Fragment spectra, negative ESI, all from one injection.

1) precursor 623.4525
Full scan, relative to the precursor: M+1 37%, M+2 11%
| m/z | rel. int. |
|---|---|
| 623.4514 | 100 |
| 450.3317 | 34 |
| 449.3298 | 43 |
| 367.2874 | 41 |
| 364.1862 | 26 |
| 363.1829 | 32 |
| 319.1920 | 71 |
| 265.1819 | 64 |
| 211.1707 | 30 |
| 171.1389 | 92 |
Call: C36H63O8-; most likely C36H64O8 as [M-H]-. No structure assigned. This scan alone may not settle the call. Retention time: 11.2 min.
Peak assignments: m/z 171.1389 C10H19O2-; m/z 211.1707 C13H23O2-; m/z 265.1819 C16H25O3-; m/z 319.1920 C19H27O4-; m/z 623.4514 C36H63O8- (precursor)

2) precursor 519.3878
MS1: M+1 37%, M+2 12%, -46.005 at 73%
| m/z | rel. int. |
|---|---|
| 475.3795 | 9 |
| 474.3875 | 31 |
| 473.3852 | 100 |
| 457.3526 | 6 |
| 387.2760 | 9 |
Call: Ion formula probably C28H55O8-. Retention time: 11.2 min.
Peak assignments: m/z 387.2760 C21H39O6- loss of C7H16O2; m/z 457.3526 C26H49O6- loss of C2H6O2; m/z 473.3852 C27H53O6- loss of CH2O2

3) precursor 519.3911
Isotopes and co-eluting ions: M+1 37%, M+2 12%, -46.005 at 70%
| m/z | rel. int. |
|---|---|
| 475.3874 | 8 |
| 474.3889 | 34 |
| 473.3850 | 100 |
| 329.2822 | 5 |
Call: Ion formula probably C28H55O8-. This scan alone may not settle the call. Retention time: 11.2 min.
Peak assignments: m/z 473.3850 C27H53O6- loss of CH2O2

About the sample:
Sample origin: Asparagopsis taxiformis
Acquired on: Bruker timsTOF
Preparation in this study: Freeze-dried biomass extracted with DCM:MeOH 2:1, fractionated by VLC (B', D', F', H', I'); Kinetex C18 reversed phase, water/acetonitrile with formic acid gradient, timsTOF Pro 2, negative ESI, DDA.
Extract: crude extract
Material: gametophyte thalli
Time: Fall
Sampling year: 2022
Run details: temp: 26
Study: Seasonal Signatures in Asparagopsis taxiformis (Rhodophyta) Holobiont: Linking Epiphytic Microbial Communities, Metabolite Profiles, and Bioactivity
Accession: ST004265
